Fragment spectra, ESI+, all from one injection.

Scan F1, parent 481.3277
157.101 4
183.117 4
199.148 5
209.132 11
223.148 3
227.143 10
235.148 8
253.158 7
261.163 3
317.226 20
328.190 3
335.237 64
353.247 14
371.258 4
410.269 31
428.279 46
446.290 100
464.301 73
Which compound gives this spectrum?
[M+NH4]+ of C26H41NO6; best candidate, uncertain: 7-oxo-glycodeoxycholate, CC(CCC(=O)NCC(=O)O)C1CCC2C3C(=O)CC4CC(O)CCC4(C)C3CC(O)C12C. Likely class: Steroids and steroid derivatives. Estimated probability 0.60. Observed at 11.2 min.
Peak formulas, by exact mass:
- m/z 464.301 C26H42NO6+ (loss of NH3)
- m/z 446.290 C26H40NO5+ (loss of H2O + NH3)
- m/z 428.279 C26H38NO4+ (loss of 2 H2O + NH3)
- m/z 410.269 C26H36NO3+ (loss of H9NO3)
- m/z 371.258 C24H35O3+
- m/z 353.247 C24H33O2+
- m/z 335.237 C24H31O+
- m/z 317.226 C24H29+
- m/z 253.158 C18H21O+
- m/z 235.148 C18H19+
- m/z 227.143 C16H19O+
- m/z 209.132 C16H17+
- m/z 199.148 C15H19+
- m/z 183.117 C14H15+
- m/z 157.101 C12H13+
Possible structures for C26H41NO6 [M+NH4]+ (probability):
- 7-oxo-glycodeoxycholate, CC(CCC(=O)NCC(=O)O)C1CCC2C3C(=O)CC4CC(O)CCC4(C)C3CC(O)C12C, p=60%
- other, p=40%

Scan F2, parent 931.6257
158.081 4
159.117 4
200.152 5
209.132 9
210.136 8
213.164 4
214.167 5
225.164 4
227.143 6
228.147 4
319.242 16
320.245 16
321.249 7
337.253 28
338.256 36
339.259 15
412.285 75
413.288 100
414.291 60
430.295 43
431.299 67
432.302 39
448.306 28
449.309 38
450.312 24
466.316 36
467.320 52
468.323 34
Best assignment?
The ion is C52H87N2O12+. Estimated probability 1.00. Observed at 12.3 min.
Peak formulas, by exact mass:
- m/z 468.323 C30H44O4+•
- m/z 467.320 C23H47O9+
- m/z 466.316 C26H44NO6+
- m/z 450.312 C30H42O3+•
- m/z 449.309 C23H45O8+
- m/z 448.306 C26H42NO5+
- m/z 432.302 C30H40O2+•
- m/z 430.295 C26H40NO4+
- m/z 414.291 C30H38O+•
- m/z 412.285 C26H38NO3+
- m/z 338.256 C19H34N2O3+•
- m/z 337.253 C24H33O+
- m/z 320.245 C19H32N2O2+•
- m/z 319.242 C24H31+
- m/z 227.143 C16H19O+
- m/z 209.132 C16H17+
- m/z 158.081 C7H12NO3+

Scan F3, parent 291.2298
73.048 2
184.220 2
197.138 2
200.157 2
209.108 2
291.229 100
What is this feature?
The ion is C17H32NaO2+. This ion alone may not settle the call. Observed at 15.0 min.

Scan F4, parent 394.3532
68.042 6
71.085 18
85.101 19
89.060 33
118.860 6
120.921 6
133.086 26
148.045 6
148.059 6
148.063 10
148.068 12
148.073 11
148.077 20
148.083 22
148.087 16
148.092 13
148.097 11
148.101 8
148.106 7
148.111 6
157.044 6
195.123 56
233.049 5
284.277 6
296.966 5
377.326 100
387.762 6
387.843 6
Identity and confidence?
C21H48NO5+; most likely C21H44O5 as [M+NH4]+. No structure assigned. Likely class: Organooxygen compounds. Estimated probability 0.75. Observed at 15.4 min.
Peak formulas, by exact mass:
- m/z 377.326 C21H45O5+ (loss of NH3)
- m/z 195.123 C8H19O5+
- m/z 85.101 C6H13+
- m/z 71.085 C5H11+
Possible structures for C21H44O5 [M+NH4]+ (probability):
- 2-[2-[2-(2-tridecoxyethoxy)ethoxy]ethoxy]ethanol, CCCCCCCCCCCCCOCCOCCOCCOCCO, p=33%
- 2-[2-[2-[2-(11-methyldodecoxy)ethoxy]ethoxy]ethoxy]ethanol, CC(C)CCCCCCCCCCOCCOCCOCCOCCO, p=6%
- other, p=61%

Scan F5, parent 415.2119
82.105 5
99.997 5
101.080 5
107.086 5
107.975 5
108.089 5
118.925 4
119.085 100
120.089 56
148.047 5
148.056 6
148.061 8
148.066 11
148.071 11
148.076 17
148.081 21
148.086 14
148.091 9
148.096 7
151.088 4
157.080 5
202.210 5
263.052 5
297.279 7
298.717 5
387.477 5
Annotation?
C24H31O6+; most likely C24H30O6 as [M+H]+. No structure assigned. Much of the strong signal is not assigned to this ion. Observed at 14.3 min.

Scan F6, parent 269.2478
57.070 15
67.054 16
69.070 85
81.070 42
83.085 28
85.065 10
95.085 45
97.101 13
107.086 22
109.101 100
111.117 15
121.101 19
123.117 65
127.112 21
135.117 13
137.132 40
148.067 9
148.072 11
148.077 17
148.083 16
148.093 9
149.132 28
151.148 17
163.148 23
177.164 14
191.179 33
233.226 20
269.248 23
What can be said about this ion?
C17H33O2+; most likely C17H32O2 as [M+H]+. No structure assigned. Estimated probability 0.85. Observed at 15.0 min.
Peak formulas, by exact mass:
- m/z 269.248 C17H33O2+ precursor
- m/z 233.226 C17H29+ (loss of 2 H2O)
- m/z 191.179 C14H23+ (loss of C3H10O2)
- m/z 151.148 C11H19+
- m/z 137.132 C10H17+
- m/z 135.117 C10H15+
- m/z 127.112 C8H15O+
- m/z 123.117 C9H15+
- m/z 121.101 C9H13+
- m/z 111.117 C8H15+
- m/z 109.101 C8H13+
- m/z 107.086 C8H11+
- m/z 97.101 C7H13+
- m/z 95.085 C7H11+
- m/z 85.065 C5H9O+
- m/z 83.085 C6H11+
- m/z 81.070 C6H9+
- m/z 69.070 C5H9+
- m/z 67.054 C5H7+
- m/z 57.070 C4H9+
Possible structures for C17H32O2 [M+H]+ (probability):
- CC(O)CC1C(C)(O)CCC2C(C)(C)CCCC21C, p=16%
- other, p=84%

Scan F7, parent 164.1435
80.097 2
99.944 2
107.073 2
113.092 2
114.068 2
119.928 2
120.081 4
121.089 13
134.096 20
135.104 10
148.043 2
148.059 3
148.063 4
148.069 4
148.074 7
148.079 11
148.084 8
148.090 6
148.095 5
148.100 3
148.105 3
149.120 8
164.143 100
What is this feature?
The ion is C11H18N+. This scan alone may not settle the call. Observed at 15.7 min.

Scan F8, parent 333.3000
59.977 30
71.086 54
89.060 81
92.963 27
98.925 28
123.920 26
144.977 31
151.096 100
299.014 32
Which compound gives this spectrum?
[M+H]+ of C19H40O4; a weak lead is 2-[2-(2-tridecoxyethoxy)ethoxy]ethanol, CCCCCCCCCCCCCOCCOCCOCCO or something close to it. Likely class: Organooxygen compounds. Estimated probability 0.65. Observed at 15.5 min.
Peak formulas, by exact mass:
- m/z 151.096 C6H15O4+
- m/z 71.086 C5H11+
Possible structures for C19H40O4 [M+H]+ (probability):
- 2-[2-(2-tridecoxyethoxy)ethoxy]ethanol, CCCCCCCCCCCCCOCCOCCOCCO, p=65%
- other, p=35%

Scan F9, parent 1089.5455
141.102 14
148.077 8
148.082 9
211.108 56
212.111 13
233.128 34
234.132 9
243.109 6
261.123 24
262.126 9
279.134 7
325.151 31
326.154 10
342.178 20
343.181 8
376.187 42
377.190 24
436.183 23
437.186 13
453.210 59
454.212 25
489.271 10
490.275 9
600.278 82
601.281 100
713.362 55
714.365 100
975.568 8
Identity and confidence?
C53H74N11O14+; most likely C53H73N11O14 as [M+H]+. No structure assigned. What was isolated is the M+1 isotope of that ion. Estimated probability 0.73. Observed at 9.9 min.

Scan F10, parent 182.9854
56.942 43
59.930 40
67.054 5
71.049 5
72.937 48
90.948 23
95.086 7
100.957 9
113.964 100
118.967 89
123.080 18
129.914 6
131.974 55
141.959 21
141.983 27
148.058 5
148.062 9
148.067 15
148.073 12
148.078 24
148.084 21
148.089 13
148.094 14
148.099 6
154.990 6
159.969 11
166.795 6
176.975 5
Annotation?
Likely inorganic or metal-containing ion. Estimated probability 0.80. Observed at 14.6 min.

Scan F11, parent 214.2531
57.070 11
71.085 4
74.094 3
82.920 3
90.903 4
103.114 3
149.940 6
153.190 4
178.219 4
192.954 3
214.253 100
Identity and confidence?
The ion is C14H32N+. Observed at 15.7 min.

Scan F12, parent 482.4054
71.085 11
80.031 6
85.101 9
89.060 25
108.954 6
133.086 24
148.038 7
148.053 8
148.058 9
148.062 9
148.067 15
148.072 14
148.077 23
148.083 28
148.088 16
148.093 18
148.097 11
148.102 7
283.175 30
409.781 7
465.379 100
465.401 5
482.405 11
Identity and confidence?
C25H56NO7+; most likely C25H52O7 as [M+NH4]+. No structure assigned. Likely class: Organooxygen compounds. This scan alone may not settle the call. Estimated probability 0.84. Observed at 15.3 min.
Peak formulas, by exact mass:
- m/z 482.405 C25H56NO7+ precursor
- m/z 465.379 C25H53O7+ (loss of NH3)
- m/z 283.175 C12H27O7+
- m/z 85.101 C6H13+
- m/z 71.085 C5H11+
Possible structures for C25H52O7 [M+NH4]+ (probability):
- CCCCCCCCCCCCCOCCOCCOCCOCCOCCOCCO, p=27%
- CC(C)CCCCCCCCCCOCCOCCOCCOCCOCCOCCO, p=12%
- other, p=61%

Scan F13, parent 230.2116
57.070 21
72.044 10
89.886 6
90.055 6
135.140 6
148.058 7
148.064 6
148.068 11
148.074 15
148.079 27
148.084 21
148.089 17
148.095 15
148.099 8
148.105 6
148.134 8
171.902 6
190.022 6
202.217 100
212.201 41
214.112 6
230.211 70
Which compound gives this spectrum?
Tentative composition C13H28NO2+. This spectrum alone may not be enough to confirm it. Estimated probability 0.84. Observed at 14.3 min.
Peak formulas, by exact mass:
- m/z 230.211 C13H28NO2+ precursor
- m/z 212.201 C13H26NO+ (loss of H2O)
- m/z 202.217 C12H28NO+ (loss of CO)
- m/z 90.055 C3H8NO2+
- m/z 72.044 C3H6NO+
- m/z 57.070 C4H9+

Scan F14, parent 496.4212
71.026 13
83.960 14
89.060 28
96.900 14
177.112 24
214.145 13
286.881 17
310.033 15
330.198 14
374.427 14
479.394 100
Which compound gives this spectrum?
Tentative composition C26H58NO7+. Estimated probability 0.57. Observed at 15.8 min.
Peak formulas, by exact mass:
- m/z 479.394 C26H55O7+ (loss of NH3)
Possible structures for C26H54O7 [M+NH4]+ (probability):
- 3,6,9,12,15,18-Hexaoxadotriacontan-1-ol, CCCCCCCCCCCCCCOCCOCCOCCOCCOCCOCCO, p=20%
- other, p=80%

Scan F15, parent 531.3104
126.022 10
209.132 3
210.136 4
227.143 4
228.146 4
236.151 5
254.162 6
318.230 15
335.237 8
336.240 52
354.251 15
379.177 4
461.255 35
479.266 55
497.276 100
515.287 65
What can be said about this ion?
C26H47N2O7S+; most likely C26H43NO7S as [M+NH4]+. No structure assigned. Observed at 12.4 min.

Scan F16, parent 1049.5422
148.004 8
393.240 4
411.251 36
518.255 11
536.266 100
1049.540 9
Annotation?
The ion is C52H86N2NaO14S2+. Much of the strong signal is not assigned to this ion. Observed at 12.4 min.

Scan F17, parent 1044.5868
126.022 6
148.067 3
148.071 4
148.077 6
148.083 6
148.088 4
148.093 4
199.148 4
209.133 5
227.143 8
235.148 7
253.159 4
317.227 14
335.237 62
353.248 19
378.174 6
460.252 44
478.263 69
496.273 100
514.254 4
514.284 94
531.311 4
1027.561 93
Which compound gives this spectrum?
C52H90N3O14S2+; most likely C26H43NO7S as [2M+NH4]+. No structure assigned. Likely class: Steroids and steroid derivatives. This ion alone may not settle the call. Estimated probability 0.79. Observed at 12.4 min.
Peak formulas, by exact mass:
- m/z 1027.561 C52H87N2O14S2+ (loss of NH3)
- m/z 478.263 C26H40NO5S+
- m/z 460.252 C26H38NO4S+
- m/z 378.174 C20H28NO4S+
- m/z 353.248 C24H33O2+
- m/z 335.237 C24H31O+
- m/z 317.227 C24H29+
- m/z 227.143 C16H19O+
- m/z 209.133 C16H17+
- m/z 126.022 C2H8NO3S+

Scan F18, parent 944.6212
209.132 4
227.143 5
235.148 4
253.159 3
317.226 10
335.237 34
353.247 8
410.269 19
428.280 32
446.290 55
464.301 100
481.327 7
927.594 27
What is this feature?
[2M+NH4]+ of C26H41NO6; best candidate, uncertain: 7-oxo-glycodeoxycholate, CC(CCC(=O)NCC(=O)O)C1CCC2C3C(=O)CC4CC(O)CCC4(C)C3CC(O)C12C. This ion alone may not settle the call. Estimated probability 0.56. Observed at 11.1 min.
Peak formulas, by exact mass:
- m/z 927.594 C52H83N2O12+ (loss of NH3)
- m/z 481.327 C26H45N2O6+
- m/z 464.301 C26H42NO6+
- m/z 446.290 C26H40NO5+
- m/z 428.280 C26H38NO4+
- m/z 410.269 C26H36NO3+
- m/z 353.247 C24H33O2+
- m/z 335.237 C24H31O+
- m/z 317.226 C24H29+
- m/z 235.148 C18H19+
- m/z 227.143 C16H19O+

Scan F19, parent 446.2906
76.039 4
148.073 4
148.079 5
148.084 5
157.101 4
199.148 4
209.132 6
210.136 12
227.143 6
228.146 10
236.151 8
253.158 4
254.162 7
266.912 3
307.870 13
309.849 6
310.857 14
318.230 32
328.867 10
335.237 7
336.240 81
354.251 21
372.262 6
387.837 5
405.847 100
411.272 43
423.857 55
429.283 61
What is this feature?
The ion is C26H40NO5+. This scan alone may not settle the call. Much of the strong signal is not assigned to this ion. Observed at 11.2 min.

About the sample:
Organism: Escherichia coli
Acquired on: Orbitrap Fusion Lumos
Preparation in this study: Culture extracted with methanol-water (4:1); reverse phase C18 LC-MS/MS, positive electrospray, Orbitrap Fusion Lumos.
Sample metadata: treatment: untreated; strain: BL21(DE3); bile acid set: conjugated (TG); material: bacterial culture; extract: methanol-water (4:1); method: C18 reverse phase, positive ESI, Orbitrap Fusion Lumos; genotype: expressing Bifidobacterium bile salt hydrolase
Study: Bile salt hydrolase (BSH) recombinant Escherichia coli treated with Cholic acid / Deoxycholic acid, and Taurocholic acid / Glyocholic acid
